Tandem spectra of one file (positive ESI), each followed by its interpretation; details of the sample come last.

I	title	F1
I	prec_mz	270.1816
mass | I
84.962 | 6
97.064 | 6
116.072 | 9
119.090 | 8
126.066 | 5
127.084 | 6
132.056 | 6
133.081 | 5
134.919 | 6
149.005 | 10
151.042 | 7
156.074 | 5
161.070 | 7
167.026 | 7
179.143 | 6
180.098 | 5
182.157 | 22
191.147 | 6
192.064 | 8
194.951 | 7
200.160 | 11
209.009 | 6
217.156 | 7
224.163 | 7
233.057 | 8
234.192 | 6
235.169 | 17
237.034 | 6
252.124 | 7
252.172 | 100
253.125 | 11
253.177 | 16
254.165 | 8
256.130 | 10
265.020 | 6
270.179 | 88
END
Losses from the precursor: H2O to 252.172. Tentative formulas, best first: C13H24N3O3+ (score 0.66, explains 34%). The first would be C13H23N3O3 as [M+H]+. If C13H24N3O3+: assigned ions: 252.172 C13H22N3O2+, 217.156 C10H21N2O3+, 179.143 C12H19O+, 132.056 C7H6N3+, 126.066 C5H8N3O+, 97.064 C6H9O+. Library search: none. Elutes at 2.8 min.

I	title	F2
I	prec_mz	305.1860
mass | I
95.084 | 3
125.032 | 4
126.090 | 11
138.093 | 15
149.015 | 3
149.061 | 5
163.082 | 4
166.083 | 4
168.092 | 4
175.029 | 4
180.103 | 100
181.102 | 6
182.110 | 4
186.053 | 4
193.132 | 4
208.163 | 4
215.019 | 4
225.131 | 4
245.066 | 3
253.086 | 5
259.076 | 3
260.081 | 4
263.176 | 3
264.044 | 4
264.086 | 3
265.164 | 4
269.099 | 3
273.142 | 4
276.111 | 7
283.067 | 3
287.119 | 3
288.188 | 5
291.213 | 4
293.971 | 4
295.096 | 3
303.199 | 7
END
Ion formula C17H25N2O3+; adduct and structure open. This scan alone may not settle the call. Elutes at 3.0 min.
Fragment ions: m/z 149.061 C9H9O2+ loss of C8H16N2O; m/z 180.103 C10H14NO2+ loss of C7H11NO; m/z 181.102 C14H13+ loss of C3H12N2O3

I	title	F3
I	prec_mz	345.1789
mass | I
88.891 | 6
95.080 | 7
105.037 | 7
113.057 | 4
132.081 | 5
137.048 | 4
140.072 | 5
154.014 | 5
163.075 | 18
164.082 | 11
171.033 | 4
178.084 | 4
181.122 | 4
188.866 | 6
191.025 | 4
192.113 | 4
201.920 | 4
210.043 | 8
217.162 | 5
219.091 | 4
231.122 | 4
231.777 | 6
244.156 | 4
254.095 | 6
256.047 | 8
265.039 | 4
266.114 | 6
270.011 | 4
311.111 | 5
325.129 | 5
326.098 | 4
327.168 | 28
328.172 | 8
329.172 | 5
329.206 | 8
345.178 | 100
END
Tentative composition C17H26N2NaO4+. This ion alone may not settle the call. Elutes at 3.1 min.

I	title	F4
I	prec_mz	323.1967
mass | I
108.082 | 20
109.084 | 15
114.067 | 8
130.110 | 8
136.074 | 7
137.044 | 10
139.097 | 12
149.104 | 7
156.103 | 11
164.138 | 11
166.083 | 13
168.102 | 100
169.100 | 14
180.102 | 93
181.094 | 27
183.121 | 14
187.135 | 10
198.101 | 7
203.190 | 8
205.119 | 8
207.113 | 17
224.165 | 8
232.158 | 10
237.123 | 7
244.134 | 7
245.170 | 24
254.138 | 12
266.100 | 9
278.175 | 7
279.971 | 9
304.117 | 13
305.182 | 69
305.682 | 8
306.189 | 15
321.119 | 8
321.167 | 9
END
Ion C17H27N2O4+, likely [M+H]+ of C17H26N2O4; structure open. Elutes at 3.1 min.
Fragment ions: m/z 108.082 C7H10N+; m/z 136.074 C8H10NO+ loss of C9H17NO3; m/z 156.103 C8H14NO2+ loss of C9H13NO2; m/z 168.102 C9H14NO2+ loss of C8H13NO2; m/z 180.102 C10H14NO2+ loss of C7H13NO2; m/z 205.119 C8H17N2O4+ loss of C9H10; m/z 207.113 C11H15N2O2+ loss of C6H12O2; m/z 224.165 C13H22NO2+ loss of C4H5NO2; m/z 237.123 C12H17N2O3+ loss of C5H10O; m/z 244.134 C15H18NO2+ loss of C2H9NO2; m/z 254.138 C13H20NO4+ loss of C4H7N; m/z 278.175 C16H24NO3+ loss of CH3NO

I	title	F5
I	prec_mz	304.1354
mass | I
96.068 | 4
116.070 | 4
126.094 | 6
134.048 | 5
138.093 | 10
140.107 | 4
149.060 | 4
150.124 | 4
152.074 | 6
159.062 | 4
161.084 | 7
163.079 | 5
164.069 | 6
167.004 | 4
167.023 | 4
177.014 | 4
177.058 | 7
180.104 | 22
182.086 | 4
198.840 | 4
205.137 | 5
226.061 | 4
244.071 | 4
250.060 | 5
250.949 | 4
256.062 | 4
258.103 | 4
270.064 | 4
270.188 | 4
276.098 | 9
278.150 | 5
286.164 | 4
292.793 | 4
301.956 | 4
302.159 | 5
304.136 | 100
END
By mass alone: 138.093 C8H12NO+, 116.070 C5H10NO2+. No formula scored well. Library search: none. Elutes at 2.8 min.

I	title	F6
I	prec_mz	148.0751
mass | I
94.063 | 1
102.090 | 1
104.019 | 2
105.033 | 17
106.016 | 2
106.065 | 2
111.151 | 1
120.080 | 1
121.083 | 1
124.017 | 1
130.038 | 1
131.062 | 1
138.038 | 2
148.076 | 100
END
Ion C9H10NO+, likely [M+H]+ of C9H9NO; structure open. Elutes at 2.7 min.
Fragment ions: m/z 105.033 C7H5O+ loss of C2H5N; m/z 106.065 C7H8N+ loss of C2H2O; m/z 120.080 C8H10N+ loss of CO; m/z 148.076 precursor

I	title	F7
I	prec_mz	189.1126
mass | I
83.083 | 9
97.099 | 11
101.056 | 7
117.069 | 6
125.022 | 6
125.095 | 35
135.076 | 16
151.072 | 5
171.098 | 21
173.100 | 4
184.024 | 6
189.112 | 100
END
Tentatively Azelaic acid, O=C(O)CCCCCCCC(=O)O (C9H16O4, [M+H]+). Elutes at 2.9 min.

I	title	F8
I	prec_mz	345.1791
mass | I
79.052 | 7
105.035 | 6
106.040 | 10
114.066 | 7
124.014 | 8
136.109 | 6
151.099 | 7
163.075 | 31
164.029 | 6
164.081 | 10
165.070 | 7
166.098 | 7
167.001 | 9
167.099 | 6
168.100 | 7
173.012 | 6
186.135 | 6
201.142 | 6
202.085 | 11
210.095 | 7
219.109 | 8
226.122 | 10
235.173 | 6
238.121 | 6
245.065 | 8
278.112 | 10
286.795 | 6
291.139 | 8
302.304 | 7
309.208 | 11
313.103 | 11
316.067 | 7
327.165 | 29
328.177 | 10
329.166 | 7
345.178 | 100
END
Tentative composition C17H26N2NaO4+. This ion alone may not settle the call. Elutes at 3.1 min.

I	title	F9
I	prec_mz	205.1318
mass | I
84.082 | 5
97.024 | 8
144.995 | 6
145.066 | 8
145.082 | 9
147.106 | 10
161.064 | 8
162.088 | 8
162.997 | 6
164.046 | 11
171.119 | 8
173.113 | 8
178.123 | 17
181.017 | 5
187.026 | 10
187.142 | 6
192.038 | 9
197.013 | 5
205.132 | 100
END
Tentative composition C10H18N2NaO+. This scan alone may not settle the call. Elutes at 3.0 min.

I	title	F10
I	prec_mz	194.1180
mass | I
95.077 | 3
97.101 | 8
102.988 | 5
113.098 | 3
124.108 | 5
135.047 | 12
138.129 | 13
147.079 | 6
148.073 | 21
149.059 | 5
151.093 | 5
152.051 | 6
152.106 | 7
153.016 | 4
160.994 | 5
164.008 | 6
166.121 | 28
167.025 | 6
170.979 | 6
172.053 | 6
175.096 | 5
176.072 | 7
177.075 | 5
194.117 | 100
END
Ion C11H16NO2+, likely [M+H]+ of C11H15NO2; structure open. Elutes at 2.7 min.

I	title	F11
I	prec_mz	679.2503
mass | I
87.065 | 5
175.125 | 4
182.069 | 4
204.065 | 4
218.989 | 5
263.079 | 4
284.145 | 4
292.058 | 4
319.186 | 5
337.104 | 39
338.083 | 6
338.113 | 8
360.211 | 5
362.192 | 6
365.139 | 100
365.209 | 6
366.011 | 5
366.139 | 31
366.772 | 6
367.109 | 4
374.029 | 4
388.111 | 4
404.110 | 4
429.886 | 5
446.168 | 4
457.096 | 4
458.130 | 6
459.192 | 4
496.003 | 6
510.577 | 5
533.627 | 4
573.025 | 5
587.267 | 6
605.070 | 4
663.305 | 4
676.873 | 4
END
Tentative composition C35H35N8O5S+. This scan alone may not settle the call. Elutes at 2.8 min.
Possible structures for C35H34N8O5S [M+H]+ (probability): [C-]#[N+]C(=Cc1cc2c(s1)-c1ccc(N(C)CCOC(=O)NCc3ccc(COc4nc(N)nc5nc[nH]c45)cc3)cc1C2(C)C)C(=O)OC, p=0.19; COC(=O)C(C#N)=Cc1cc2c(s1)-c1ccc(N(C)CCOC(=O)NCc3ccc(COc4nc(N)nc5nc[nH]c45)cc3)cc1C2(C)C, p=0.08; none of these, p=0.73

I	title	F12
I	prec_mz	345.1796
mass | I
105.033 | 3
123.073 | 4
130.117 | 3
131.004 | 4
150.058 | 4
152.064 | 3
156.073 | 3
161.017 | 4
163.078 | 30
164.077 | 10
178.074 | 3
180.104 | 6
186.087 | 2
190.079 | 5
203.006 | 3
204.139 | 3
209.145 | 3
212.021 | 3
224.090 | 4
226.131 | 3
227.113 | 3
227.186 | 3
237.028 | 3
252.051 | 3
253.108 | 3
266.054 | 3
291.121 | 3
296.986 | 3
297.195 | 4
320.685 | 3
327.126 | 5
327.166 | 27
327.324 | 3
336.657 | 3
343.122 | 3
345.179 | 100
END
Tentative composition C17H26N2NaO4+. This ion alone may not settle the call. Elutes at 3.1 min.

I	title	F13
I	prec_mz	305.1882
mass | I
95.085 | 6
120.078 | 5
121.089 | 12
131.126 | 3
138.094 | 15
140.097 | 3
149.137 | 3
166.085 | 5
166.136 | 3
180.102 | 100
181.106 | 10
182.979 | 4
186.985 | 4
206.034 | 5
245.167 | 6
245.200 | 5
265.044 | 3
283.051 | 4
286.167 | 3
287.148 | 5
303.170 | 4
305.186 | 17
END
Ion formula C17H25N2O3+; adduct and structure open. This scan alone may not settle the call. Elutes at 3.0 min.
Fragment ions: m/z 95.085 C7H11+; m/z 180.102 C10H14NO2+ loss of C7H11NO; m/z 305.186 precursor

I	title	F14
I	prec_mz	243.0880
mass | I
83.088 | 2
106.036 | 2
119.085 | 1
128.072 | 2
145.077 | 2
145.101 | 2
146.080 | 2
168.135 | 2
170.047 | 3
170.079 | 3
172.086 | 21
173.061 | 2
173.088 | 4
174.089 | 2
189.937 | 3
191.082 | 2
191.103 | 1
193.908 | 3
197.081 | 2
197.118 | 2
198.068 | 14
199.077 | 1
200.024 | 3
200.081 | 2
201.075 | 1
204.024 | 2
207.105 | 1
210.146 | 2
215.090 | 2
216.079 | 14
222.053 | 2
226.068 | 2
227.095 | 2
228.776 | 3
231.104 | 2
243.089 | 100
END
Tentatively lumichrome, Cc1cc2nc3[nH]c(=O)[nH]c(=O)c3nc2cc1C (C12H10N4O2, [M+H]+). Likely class: Pteridines and derivatives. Elutes at 2.9 min.
Possible structures for C12H10N4O2 [M+H]+ (probability): lumichrome, Cc1cc2nc3[nH]c(=O)[nH]c(=O)c3nc2cc1C, p=0.57; none of these, p=0.43
Fragment ions: m/z 119.085 C9H11+ loss of C3N4O2; m/z 145.077 C9H9N2+ loss of C3H2N2O2; m/z 172.086 C10H10N3+ loss of C2HNO2; m/z 197.081 C11H9N4+ loss of CH2O2; m/z 200.081 C11H10N3O+ loss of HNCO; m/z 216.079 C11H10N3O2+ loss of HCN; m/z 243.089 precursor

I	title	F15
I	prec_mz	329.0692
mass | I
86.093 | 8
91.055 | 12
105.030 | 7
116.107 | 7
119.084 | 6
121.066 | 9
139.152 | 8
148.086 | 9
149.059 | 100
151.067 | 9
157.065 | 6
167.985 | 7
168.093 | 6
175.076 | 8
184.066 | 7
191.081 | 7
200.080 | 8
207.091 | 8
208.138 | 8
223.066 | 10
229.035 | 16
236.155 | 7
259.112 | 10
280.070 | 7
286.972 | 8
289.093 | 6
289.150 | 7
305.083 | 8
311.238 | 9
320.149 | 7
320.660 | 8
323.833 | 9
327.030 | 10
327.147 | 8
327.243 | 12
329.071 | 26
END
By mass alone: 91.055 C7H7+. No formula scored well. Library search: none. Elutes at 2.7 min.

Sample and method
Species: Homo sapiens
Acquired on: impact
Extract: ethanol-water (9:1)
Time: day 18
Material: feces
Clinical group: healthy
Method: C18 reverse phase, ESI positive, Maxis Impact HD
Dataset: Malawi Legume Study
